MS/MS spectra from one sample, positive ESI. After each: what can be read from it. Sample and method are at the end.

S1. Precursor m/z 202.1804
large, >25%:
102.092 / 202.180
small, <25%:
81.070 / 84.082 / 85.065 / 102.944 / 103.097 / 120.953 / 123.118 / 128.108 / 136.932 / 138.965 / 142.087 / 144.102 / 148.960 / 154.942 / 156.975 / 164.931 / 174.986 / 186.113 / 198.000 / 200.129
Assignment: [M+H]+ of C11H23NO2; best candidate, uncertain: 4-Hydroxy-1-(2-hydroxyethyl)-2,2,6,6-tetramethylpiperidine, CC1(C)CC(O)CC(C)(C)N1CCO. Confidence 0.51. Observed at 16 s.
Candidates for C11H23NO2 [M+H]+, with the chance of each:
- 4-Hydroxy-1-(2-hydroxyethyl)-2,2,6,6-tetramethylpiperidine, CC1(C)CC(O)CC(C)(C)N1CCO, p=0.51
- 1-(2-hydroxyethyl)-2,2,5,5-tetramethylpiperidin-4-ol, CC1(C)CN(CCO)C(C)(C)CC1O, p=0.03
- none of these, p=0.46
Peaks:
- 202.180 precursor
- 102.092 C5H12NO+
- 85.065 C5H9O+
- 81.070 C6H9+

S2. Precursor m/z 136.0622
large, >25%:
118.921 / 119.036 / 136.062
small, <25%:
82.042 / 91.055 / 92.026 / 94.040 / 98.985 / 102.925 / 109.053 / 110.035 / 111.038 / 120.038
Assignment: Best ion formula, uncertain: C5H6N5+. The call may need more than this one scan. Confidence 0.80. Observed at 19 s.
Peaks:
- 136.062 precursor
- 119.036 C5H3N4+
- 94.040 C4H4N3+

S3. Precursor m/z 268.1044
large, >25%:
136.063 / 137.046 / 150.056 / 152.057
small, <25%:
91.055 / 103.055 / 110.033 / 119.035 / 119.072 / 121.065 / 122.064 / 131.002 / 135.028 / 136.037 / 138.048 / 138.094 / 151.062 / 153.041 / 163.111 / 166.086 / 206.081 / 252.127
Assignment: [M+H]+ of C10H13N5O4; best candidate, uncertain: Adenosine, Nc1ncnc2c1ncn2C1OC(CO)C(O)C1O. Likely class: Purine nucleosides. Confidence 0.64. Observed at 25 s.
Candidates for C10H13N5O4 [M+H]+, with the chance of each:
- Adenosine, Nc1ncnc2c1ncn2C1OC(CO)C(O)C1O, p=0.64
- 2'-Deoxyguanosine, N=c1nc(O)c2ncn(C3CC(O)C(CO)O3)c2[nH]1, p=0.03
- none of these, p=0.33
Peaks:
- 153.041 C5H5N4O2+
- 152.057 C5H6N5O+
- 150.056 C8H8NO2+
- 136.063 C5H6N5+

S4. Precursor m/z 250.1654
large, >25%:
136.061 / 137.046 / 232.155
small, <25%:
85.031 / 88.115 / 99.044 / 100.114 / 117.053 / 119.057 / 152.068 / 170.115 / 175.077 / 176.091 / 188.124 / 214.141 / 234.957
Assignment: Best ion formula, uncertain: C11H24NO5+. This scan alone may not settle the call. Confidence 0.86. Observed at 29 s.
Candidates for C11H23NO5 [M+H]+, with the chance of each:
- 3,4,5,6-tetrahydroxy-2-(pentylamino)hexanal, CCCCCNC(C=O)C(O)C(O)C(O)CO, p=0.08
- 1-butyl-2,6-bis(hydroxymethyl)piperidine-3,4,5-triol, CCCCN1C(CO)C(O)C(O)C(O)C1CO, p=0.03
- none of these, p=0.89
Peaks:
- 232.155 C11H22NO4+
- 136.061 C4H10NO4+
- 99.044 C5H7O2+

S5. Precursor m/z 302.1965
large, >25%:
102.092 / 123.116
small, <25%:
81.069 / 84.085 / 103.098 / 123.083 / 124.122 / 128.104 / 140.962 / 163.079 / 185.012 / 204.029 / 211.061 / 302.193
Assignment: Best ion formula, uncertain: C15H28NO5+. This scan alone may not settle the call. Confidence 0.74. Observed at 55 s.
Peaks:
- 102.092 C5H12NO+
- 81.069 C6H9+

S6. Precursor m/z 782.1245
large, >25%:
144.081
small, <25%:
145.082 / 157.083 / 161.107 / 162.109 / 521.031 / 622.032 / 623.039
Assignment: Fragments with one fitting formula: 161.107 C10H13N2+, 144.081 C10H10N+. Formula: undetermined. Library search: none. Observed at 87 s.

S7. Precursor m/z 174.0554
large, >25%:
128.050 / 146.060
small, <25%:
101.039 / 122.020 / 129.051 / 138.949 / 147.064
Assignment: [M+H]+ of C10H7NO2; best candidate, uncertain: 2-quinolinecarboxylic acid, O=C(O)c1ccc2ccccc2n1. Confidence 0.64. Observed at 88 s.
Candidates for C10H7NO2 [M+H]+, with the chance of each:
- 2-quinolinecarboxylic acid, O=C(O)c1ccc2ccccc2n1, p=0.64
- none of these, p=0.36
Peaks:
- 146.060 C9H8NO+
- 128.050 C9H6N+

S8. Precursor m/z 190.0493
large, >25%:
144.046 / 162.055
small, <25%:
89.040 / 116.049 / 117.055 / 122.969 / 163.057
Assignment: [M+H]+ of C10H7NO3, probably Kynurenic acid, O=C(O)c1cc(=O)c2ccccc2[nH]1. Likely class: Quinolines and derivatives. This scan alone may not settle the call. Confidence 0.80. Observed at 101 s.
Candidates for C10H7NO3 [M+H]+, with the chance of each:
- Kynurenic acid, O=C(O)c1cc(=O)c2ccccc2[nH]1, p=0.80
- none of these, p=0.20
Peaks:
- 162.055 C9H8NO2+
- 116.049 C8H6N+
- 89.040 C7H5+

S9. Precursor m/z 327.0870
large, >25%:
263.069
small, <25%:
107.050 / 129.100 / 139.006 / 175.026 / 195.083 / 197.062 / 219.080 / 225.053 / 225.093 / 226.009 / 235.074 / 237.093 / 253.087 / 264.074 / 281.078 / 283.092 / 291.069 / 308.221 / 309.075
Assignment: Composition C18H15O6+; not identified further. This scan alone may not settle the call. Observed at 181 s.

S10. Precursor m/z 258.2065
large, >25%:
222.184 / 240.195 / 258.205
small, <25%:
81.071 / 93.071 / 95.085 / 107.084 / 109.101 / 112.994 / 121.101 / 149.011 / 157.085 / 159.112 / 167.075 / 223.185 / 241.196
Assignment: Composition C14H28NO3+; not identified further. This scan alone may not settle the call. Confidence 0.93. Observed at 185 s.
Peaks:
- 258.205 precursor
- 240.195 C14H26NO2+
- 157.085 C8H13O3+
- 121.101 C9H13+
- 109.101 C8H13+
- 95.085 C7H11+
- 93.071 C7H9+
- 81.071 C6H9+

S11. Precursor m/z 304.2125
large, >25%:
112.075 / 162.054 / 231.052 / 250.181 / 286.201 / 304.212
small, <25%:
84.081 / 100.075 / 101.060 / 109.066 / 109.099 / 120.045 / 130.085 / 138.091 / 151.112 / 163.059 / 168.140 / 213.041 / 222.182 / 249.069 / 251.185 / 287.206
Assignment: Likely formula C15H29NO5 ([M+H]+, ion C15H30NO5+). Confidence 0.96. Observed at 186 s.
Candidates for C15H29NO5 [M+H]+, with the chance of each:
- O=C(O)CCCCCCCC(O)CNCCCCC(=O)O (in silico), p=0.11
- none of these, p=0.89
Peaks:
- 304.212 precursor
- 286.201 C15H28NO4+
- 250.181 C15H24NO2+
- 168.140 C10H18NO+
- 151.112 C10H15O+
- 138.091 C8H12NO+
- 120.045 C7H6NO+
- 112.075 C6H10NO+
- 101.060 C5H9O2+
- 100.075 C5H10NO+
- 84.081 C5H10N+

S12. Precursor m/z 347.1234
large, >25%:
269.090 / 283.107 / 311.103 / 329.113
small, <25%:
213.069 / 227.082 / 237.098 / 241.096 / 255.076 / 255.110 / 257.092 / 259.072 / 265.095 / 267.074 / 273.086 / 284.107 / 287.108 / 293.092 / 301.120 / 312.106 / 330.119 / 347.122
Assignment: Likely formula C17H18N2O6 ([M+H]+, ion C17H19N2O6+). Confidence 0.85. Observed at 208 s.
Candidates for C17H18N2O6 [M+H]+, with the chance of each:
- O=Cc1cc(CCC(=O)O)c(Cc2[nH]c(C=O)cc2CCC(=O)O)[nH]1, p=0.20
- none of these, p=0.80
Peaks:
- 347.122 precursor
- 329.113 C17H17N2O5+
- 311.103 C17H15N2O4+
- 301.120 C16H17N2O4+
- 293.092 C17H13N2O3+
- 283.107 C13H17NO6+•
- 269.090 C12H15NO6+•
- 265.095 C13H15NO5+•
- 259.072 C13H11N2O4+
- 257.092 C14H13N2O3+
- 255.076 C11H13NO6+•
- 241.096 C11H15NO5+•
- 227.082 C13H11N2O2+

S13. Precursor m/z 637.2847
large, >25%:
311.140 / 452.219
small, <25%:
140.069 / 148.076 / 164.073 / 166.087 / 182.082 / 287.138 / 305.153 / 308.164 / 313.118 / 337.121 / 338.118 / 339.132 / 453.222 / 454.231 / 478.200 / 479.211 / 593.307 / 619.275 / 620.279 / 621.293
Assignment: Likely formula C33H40N4O9 ([M+H]+, ion C33H41N4O9+). Confidence 0.89. Observed at 210 s.
Candidates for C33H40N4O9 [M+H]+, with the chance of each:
- CC1=C(CCC(=O)O)C(=Cc2[nH]c(CC3NC(=O)C(C(O)CO)=C3C)c(C)c2CCC(=O)O)N=C1C=C1NC(=O)C(C)=C1CCO (in silico), p=0.06
- Cc1c(C=O)[nH]c(Cc2[nH]c3c(c2C)C(=O)C(C(=O)O)C3c2[nH]c(CC3NC(=O)C(CO)C3C)c(C)c2CCC(=O)O)c1CCO (in silico), p=0.04
- none of these, p=0.90
Peaks:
- 619.275 C33H39N4O8+
- 478.200 C26H28N3O6+
- 454.231 C32H28N3+
- 452.219 C25H30N3O5+
- 338.118 C23H16NO2+
- 337.121 C19H17N2O4+
- 313.118 C14H19NO7+•
- 311.140 C18H19N2O3+
- 305.153 C19H19N3O+•
- 182.082 C9H12NO3+
- 166.087 C9H12NO2+
- 148.076 C9H10NO+

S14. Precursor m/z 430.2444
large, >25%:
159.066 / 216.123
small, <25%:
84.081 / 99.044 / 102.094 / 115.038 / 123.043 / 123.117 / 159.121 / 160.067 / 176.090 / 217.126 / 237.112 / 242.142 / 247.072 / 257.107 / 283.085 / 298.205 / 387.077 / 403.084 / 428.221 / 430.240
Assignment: Fragments with one fitting formula: 123.117 C9H15+, 84.081 C5H10N+. Formula: undetermined. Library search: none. Observed at 211 s.

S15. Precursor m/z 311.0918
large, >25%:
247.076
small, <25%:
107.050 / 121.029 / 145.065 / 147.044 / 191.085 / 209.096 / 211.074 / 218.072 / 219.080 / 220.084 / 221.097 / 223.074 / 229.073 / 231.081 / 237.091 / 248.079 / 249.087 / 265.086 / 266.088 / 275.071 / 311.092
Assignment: Likely formula C18H14O5 ([M+H]+, ion C18H15O5+). Confidence 0.88. Observed at 212 s.
Peaks:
- 311.092 precursor
- 275.071 C18H11O3+
- 265.086 C17H13O3+
- 247.076 C17H11O2+
- 237.091 C16H13O2+
- 231.081 C17H11O+
- 221.097 C16H13O+
- 191.085 C15H11+
- 145.065 C10H9O+
- 107.050 C7H7O+

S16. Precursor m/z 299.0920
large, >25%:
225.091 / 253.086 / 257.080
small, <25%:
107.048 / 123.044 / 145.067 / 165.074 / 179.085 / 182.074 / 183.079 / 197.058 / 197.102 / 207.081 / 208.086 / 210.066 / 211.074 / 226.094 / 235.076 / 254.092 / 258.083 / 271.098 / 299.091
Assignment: Composition C17H15O5+; not identified further. This scan alone may not settle the call. Confidence 0.98. Observed at 214 s.
Candidates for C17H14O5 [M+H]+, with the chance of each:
- Eutypoid D, O=C1OCC(Cc2ccc(O)cc2)=C1c1cc(O)cc(O)c1, p=0.17
- O=C1C=C(c2ccc(O)cc2O)C(Cc2ccc(O)cc2)O1, p=0.07
- O=C1OC(Cc2ccc(O)cc2)C(c2ccc(O)cc2)=C1O, p=0.04
- O=C1OCC(Cc2cc(O)cc(O)c2)=C1c1ccc(O)cc1, p=0.04
- Ornatipolide, O=C1Cc2ccc(cc2)Oc2cc(ccc2O)CCOC1=O, p=0.03
- none of these, p=0.65
Peaks:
- 299.091 precursor
- 271.098 C16H15O4+
- 253.086 C16H13O3+
- 235.076 C16H11O2+
- 225.091 C15H13O2+
- 207.081 C15H11O+
- 179.085 C14H11+

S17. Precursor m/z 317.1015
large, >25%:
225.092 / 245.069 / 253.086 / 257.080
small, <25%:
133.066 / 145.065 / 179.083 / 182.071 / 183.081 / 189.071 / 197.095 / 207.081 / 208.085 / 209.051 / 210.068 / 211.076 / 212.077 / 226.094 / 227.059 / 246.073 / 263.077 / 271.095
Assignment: Best ion formula, uncertain: C17H17O6+. Another ion of the same compound would help confirm this. Confidence 0.52. Observed at 215 s.
Peaks:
- 253.086 C16H13O3+
- 225.092 C15H13O2+
- 211.076 C14H11O2+
- 210.068 C14H10O2+•
- 207.081 C15H11O+
- 189.071 C15H9+
- 183.081 C13H11O+
- 145.065 C10H9O+
- 133.066 C9H9O+

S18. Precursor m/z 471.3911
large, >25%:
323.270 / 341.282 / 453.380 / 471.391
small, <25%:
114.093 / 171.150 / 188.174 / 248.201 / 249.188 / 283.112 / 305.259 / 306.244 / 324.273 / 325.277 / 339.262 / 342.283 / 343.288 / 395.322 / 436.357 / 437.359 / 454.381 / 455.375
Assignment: Mass differences fit H2O to 453.380. Fragments with one fitting formula: 171.150 C9H19N2O+, 114.093 C6H12NO+. Ranked ion formulas (unconfirmed): C25H51N4O4+ (57% of fragment height). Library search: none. Observed at 219 s.

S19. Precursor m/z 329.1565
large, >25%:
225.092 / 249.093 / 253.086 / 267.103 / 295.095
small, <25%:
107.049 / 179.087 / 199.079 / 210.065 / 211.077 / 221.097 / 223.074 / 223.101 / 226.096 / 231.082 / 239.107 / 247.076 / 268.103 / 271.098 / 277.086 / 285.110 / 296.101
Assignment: Likely metal adduct ion. Confidence 0.61. Observed at 221 s.

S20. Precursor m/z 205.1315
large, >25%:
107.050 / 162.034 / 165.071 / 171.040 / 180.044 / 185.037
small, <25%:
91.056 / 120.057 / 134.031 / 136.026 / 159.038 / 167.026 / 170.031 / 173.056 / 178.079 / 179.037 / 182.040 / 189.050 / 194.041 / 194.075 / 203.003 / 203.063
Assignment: Best ion formula, uncertain: C10H18N2NaO+. Another ion of the same compound would help confirm this. Much of the strong signal is not assigned to this ion. Observed at 223 s.

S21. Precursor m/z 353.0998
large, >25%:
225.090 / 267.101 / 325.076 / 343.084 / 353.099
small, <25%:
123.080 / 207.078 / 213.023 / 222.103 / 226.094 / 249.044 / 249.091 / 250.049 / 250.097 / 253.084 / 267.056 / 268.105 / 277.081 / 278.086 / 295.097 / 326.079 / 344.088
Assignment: Best ion formula, uncertain: C18H18NaO6+. This scan alone may not settle the call. Observed at 223 s.

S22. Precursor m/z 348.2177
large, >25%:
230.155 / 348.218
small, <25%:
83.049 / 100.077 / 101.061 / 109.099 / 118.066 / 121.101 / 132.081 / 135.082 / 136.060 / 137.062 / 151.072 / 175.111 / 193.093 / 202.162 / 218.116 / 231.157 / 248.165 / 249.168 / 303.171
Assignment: Composition C20H30NO4+; not identified further. This scan alone may not settle the call. Confidence 0.98. Observed at 229 s.
Peaks:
- 348.218 precursor
- 248.165 C15H22NO2+
- 230.155 C15H20NO+
- 118.066 C8H8N+

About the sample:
Organism: Ceratotherium simum simum
Mass spectrometer: maXis
Study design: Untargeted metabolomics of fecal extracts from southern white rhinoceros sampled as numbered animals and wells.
Sample metadata: method: C18 RP-UHPLC, positive mode, Bruker maXis Impact; extract: methanol; material: feces
Dataset: SD Zoo - TheWilds - Maxis
